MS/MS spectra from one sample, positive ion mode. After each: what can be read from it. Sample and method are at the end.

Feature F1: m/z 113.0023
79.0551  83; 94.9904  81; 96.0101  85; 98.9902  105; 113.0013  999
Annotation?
Reads as inorganic or metal-containing ion. This scan alone may not settle the call. Confidence 0.69. Eluted at 0.4 min.

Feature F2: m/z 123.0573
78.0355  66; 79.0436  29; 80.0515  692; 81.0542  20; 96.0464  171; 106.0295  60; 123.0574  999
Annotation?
Losses from the precursor: HCN to 96.0464, HNCO to 80.0515. Fragments with one fitting formula: 96.0464 C5H6NO+, 80.0515 C5H6N+. No formula scored well. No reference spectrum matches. Eluted at 0.9 min.

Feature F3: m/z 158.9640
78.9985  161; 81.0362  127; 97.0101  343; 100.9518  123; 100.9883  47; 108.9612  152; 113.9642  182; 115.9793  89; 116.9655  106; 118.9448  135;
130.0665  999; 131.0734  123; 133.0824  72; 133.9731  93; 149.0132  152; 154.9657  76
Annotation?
Reads as inorganic or metal-containing ion. This scan alone may not settle the call. Confidence 0.78. Eluted at 1.7 min.

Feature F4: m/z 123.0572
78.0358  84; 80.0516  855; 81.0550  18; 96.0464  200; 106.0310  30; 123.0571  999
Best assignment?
Tentative composition C4H12O2P+. Possibly formed in the source. Some main peaks are unassigned, so the spectrum may be mixed. Eluted at 0.4 min.

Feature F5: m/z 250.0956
81.0354  67 [C5H5O+]; 83.0626  65 [C4H7N2+]; 87.0450  81 [C4H7O2+]; 109.0667  75 [C7H9O+]; 116.9873  85; 119.0404  121; 120.0352  54; 120.0842  117; 131.0207  59; 131.9796  77;
133.0361  50; 136.0635  999 [C5H6N5+]; 137.0527  85; 137.0704  75; 148.0694  101; 199.0599  75; 208.0833  69 [C8H10N5O2+ (loss of C2H2O)]; 217.0703  52
Best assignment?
Likely formula C10H11N5O3 ([M+H]+, ion C10H12N5O3+). This scan alone may not settle the call. Confidence 0.75. Eluted at 0.7 min.

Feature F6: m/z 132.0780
86.0976  31; 87.0567  188 [C3H7N2O+ (loss of CH3NO)]; 87.0816  79; 90.0565  999 [C3H8NO2+ (loss of CH2N2)]; 91.0591  30; 114.0679  36; 132.0782  994 [C4H10N3O2+ precursor]
Identity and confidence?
Tentative composition C4H10N3O2+. This scan alone may not settle the call. Confidence 0.59. Eluted at 0.3 min.
Candidates for C4H9N3O2 [M+H]+, with the chance of each: Creatine, CN(CC(=O)O)C(=N)N (0.46); something else (0.54)

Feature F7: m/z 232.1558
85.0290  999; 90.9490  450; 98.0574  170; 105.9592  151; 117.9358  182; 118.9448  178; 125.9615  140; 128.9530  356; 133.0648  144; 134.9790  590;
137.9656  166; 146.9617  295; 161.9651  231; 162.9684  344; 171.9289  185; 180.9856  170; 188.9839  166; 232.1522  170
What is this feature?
Ion formula C11H22NO4+; adduct and structure open. This scan alone may not settle the call. Some main peaks are unassigned, so the spectrum may be mixed. Eluted at 1.7 min.

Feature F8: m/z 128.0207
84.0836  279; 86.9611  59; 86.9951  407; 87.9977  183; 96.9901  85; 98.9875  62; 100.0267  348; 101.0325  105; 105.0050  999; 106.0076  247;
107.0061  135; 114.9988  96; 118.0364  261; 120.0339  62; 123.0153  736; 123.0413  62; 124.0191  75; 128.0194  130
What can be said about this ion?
Reads as magnesium adduct ion (MgC3H6NO3+). This scan alone may not settle the call. Confidence 0.69. Eluted at 0.2 min.

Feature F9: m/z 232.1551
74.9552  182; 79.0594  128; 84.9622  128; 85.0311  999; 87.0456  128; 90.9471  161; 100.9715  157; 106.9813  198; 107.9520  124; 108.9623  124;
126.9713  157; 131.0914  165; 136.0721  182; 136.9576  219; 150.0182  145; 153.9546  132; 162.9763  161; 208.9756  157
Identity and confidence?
Ion formula C11H22NO4+; adduct and structure open. This scan alone may not settle the call. Some main peaks are unassigned, so the spectrum may be mixed. Eluted at 1.1 min.

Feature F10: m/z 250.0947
80.0519  26; 81.0712  48 [C6H9+]; 91.0554  23; 94.0470  46; 97.0322  33; 97.9437  29; 109.0567  21; 116.0570  21; 119.0391  51; 136.0637  999 [C5H6N5+];
137.0640  120; 141.0680  23; 148.0603  41; 173.0031  28; 178.0688  22; 184.1008  31; 205.0842  23; 250.0977  104 [C10H12N5O3+ precursor]
Annotation?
Likely formula C10H11N5O3 ([M+H]+, ion C10H12N5O3+). This scan alone may not settle the call. Confidence 0.75. Eluted at 1.2 min.

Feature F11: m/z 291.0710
84.0456  87 [C4H6NO+]; 87.0554  37; 103.0567  36; 110.0706  57; 112.8934  71; 135.1026  36; 156.9810  46; 159.0296  999 [C5H4N4NaO+]; 160.0278  54; 162.1202  42;
164.9920  36; 169.9888  51; 184.0138  127; 191.0430  37; 191.0741  59; 200.0007  57; 209.0498  52; 291.0702  238 [C10H12N4NaO5+ precursor]
Identity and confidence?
Tentatively Inosine, O=c1nc[nH]c2c1ncn2C1OC(CO)C(O)C1O (C10H12N4O5, [M+Na]+). Likely class: Purine nucleosides. This scan alone may not settle the call. Confidence 0.69. Eluted at 0.4 min.
Candidates for C10H12N4O5 [M+Na]+, with the chance of each: Inosine, O=c1nc[nH]c2c1ncn2C1OC(CO)C(O)C1O (0.69); Allopurinol riboside, OCC1OC(n2ncc3c(O)ncnc32)C(O)C1O (0.04); something else (0.27)

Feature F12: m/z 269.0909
79.0462  140; 97.0290  97 [C5H5O2+]; 97.0718  158; 107.0856  115 [C8H11+]; 110.0365  100 [C4H4N3O+]; 118.9256  107; 119.0332  93; 120.0465  115 [C7H6NO+]; 131.0003  183; 136.0634  175;
136.9312  272; 137.0479  999 [C5H5N4O+]; 138.0481  97; 150.9529  125; 168.9816  158; 173.9942  122; 191.0216  97; 203.9451  118
Identity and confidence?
Likely formula C10H12N4O5 ([M+H]+, ion C10H13N4O5+). This scan alone may not settle the call. Confidence 0.86. Eluted at 1.2 min.
Candidates for C10H12N4O5 [M+H]+, with the chance of each: Allopurinol riboside, OCC1OC(n2ncc3c(O)ncnc32)C(O)C1O (0.32); Inosine, O=c1nc[nH]c2c1ncn2C1OC(CO)C(O)C1O (0.13); something else (0.55)

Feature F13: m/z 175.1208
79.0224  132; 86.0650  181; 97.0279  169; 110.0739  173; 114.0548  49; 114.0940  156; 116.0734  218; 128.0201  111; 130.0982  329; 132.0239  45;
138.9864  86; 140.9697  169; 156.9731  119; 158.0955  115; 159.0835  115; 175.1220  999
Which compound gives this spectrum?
Ion formula C6H15N4O2+; adduct and structure open. This scan alone may not settle the call. Eluted at 0.4 min.

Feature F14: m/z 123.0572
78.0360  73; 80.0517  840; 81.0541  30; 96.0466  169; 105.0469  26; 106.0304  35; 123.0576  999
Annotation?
Tentative composition C4H12O2P+. Possibly formed in the source. Some main peaks are unassigned, so the spectrum may be mixed. Eluted at 1.5 min.

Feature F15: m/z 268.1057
90.0564  30; 94.0434  37; 110.0377  107; 119.0372  109 [C5H3N4+]; 132.0782  101 [C4H10N3O2+]; 136.0636  831 [C5H6N5+ protonated adenine]; 137.0480  999 [C5H5N4O+]; 138.0508  53; 268.1074  39 [C10H14N5O4+ precursor]
Best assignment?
Likely Adenosine, Nc1ncnc2c1ncn2C1OC(CO)C(O)C1O (C10H13N5O4, [M+H]+). Likely class: Purine nucleosides. Confidence 0.80. Eluted at 0.4 min.
Candidates for C10H13N5O4 [M+H]+, with the chance of each: Adenosine, Nc1ncnc2c1ncn2C1OC(CO)C(O)C1O (0.80); something else (0.20)

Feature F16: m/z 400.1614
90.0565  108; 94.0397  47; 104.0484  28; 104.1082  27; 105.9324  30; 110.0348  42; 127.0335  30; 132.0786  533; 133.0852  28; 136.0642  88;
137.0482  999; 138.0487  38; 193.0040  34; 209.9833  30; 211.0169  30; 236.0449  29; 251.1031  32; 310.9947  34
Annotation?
Fragments with one fitting formula: 90.0565 C3H8NO2+. No formula scored well. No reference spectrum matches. Eluted at 0.7 min.

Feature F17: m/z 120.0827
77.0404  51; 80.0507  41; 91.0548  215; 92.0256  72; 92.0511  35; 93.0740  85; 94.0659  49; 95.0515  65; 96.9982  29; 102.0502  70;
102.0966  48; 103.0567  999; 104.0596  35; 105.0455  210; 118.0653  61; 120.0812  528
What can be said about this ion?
Losses from the precursor: NH3 to 103.0567. No formula scored well. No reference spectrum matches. Eluted at 0.8 min.

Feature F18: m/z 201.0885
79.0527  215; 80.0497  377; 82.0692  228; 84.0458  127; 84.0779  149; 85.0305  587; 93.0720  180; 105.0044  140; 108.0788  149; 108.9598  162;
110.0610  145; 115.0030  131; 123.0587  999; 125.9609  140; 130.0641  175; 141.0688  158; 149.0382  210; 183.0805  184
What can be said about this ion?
Tentative composition C8H13N2O4+. This scan alone may not settle the call. Some main peaks are unassigned, so the spectrum may be mixed. Eluted at 0.6 min.

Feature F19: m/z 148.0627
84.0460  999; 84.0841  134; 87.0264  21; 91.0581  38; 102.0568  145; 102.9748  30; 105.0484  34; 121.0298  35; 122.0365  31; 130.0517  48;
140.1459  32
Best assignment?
Fragments with one fitting formula: 102.0568 C4H8NO2+, 84.0460 C4H6NO+. Commonly read as 84.0460 (glutamate or glutamine fragment), though other structures fit. No formula scored well. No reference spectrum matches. Eluted at 0.5 min.

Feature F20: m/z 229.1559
85.0304  22 [C4H5O2+]; 96.0829  66 [C6H10N+]; 97.0864  14; 114.0564  67 [C5H8NO2+]; 114.0920  21; 115.0575  11; 116.0731  24 [C5H10NO2+]; 124.0774  53 [C7H10NO+]; 126.0933  12; 142.0877  528 [C7H12NO2+ (loss of C4H9NO)];
143.0897  36; 229.1563  999 [C11H21N2O3+ precursor]
Identity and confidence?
Tentatively Tmap, CC(C(=O)N1CCCC1C(=O)[O-])[N+](C)(C)C (C11H21N2O3, [M]+). Confidence 0.69. Eluted at 0.4 min.
Candidates, with the chance of each: Tmap, CC(C(=O)N1CCCC1C(=O)[O-])[N+](C)(C)C as [M]+ (0.69); C[N+](C)(C)CCC(=O)N1CCCC1C(=O)O as [M]+ (in silico) (0.03); something else (0.28)

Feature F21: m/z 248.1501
84.0803  48 [C5H10N+]; 85.0300  999 [C4H5O2+]; 86.0341  36; 96.0465  30; 103.0393  49 [C4H7O3+]; 118.0888  184 [C5H12NO2+]; 123.0580  178; 126.0223  30; 126.0726  24; 132.0775  97;
132.1048  26; 136.0695  32; 142.9520  38; 144.1067  66; 187.0148  20; 189.0754  80; 248.1516  223 [C11H22NO5+ precursor]
Which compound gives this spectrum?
A weak lead: CAR 4:0;O, C11H21NO5, [M+H]+. This scan alone may not settle the call. Confidence 0.60. Eluted at 0.4 min.

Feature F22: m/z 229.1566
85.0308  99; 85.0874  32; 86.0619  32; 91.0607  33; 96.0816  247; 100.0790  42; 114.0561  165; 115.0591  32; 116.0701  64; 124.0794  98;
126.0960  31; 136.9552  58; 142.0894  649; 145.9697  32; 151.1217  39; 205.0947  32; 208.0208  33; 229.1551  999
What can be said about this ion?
Ion formula C11H21N2O3+; adduct and structure open. This scan alone may not settle the call. Eluted at 0.9 min.

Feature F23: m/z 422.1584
76.0220  171 [C2H6NS+]; 84.0464  999 [C4H6NO+]; 85.0417  180 [C3H5N2O+]; 93.0712  116 [C7H9+]; 107.0608  122 [C6H7N2+]; 112.0394  131 [C5H6NO2+]; 114.9879  116; 116.0170  192 [C4H6NOS+]; 125.0299  177; 130.0497  259 [C5H8NO3+];
132.0117  125 [C4H6NO2S+]; 134.9966  134; 154.0751  174; 162.0196  219; 177.0378  225 [C10H9OS+]; 182.0470  140 [C8H8NO4+]; 259.9318  125; 291.1006  171
What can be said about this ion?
Likely formula C16H27N3O8S ([M+H]+, ion C16H28N3O8S+). This scan alone may not settle the call. Confidence 0.71. Eluted at 1.8 min.

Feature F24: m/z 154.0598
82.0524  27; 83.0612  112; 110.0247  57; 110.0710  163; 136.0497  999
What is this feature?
Tentative composition C6H8N3O2+. This scan alone may not settle the call. Eluted at 0.3 min.

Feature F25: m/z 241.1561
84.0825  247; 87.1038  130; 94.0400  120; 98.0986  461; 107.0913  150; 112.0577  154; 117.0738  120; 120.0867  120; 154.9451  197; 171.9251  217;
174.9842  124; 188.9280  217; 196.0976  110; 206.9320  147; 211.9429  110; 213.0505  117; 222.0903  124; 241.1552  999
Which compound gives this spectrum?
Tentative composition C12H21N2O3+. This scan alone may not settle the call. Eluted at 0.6 min.

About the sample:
Species: Mus musculus
Acquired on: maXis
Health: uninfected control
Material: heart tissue
Project: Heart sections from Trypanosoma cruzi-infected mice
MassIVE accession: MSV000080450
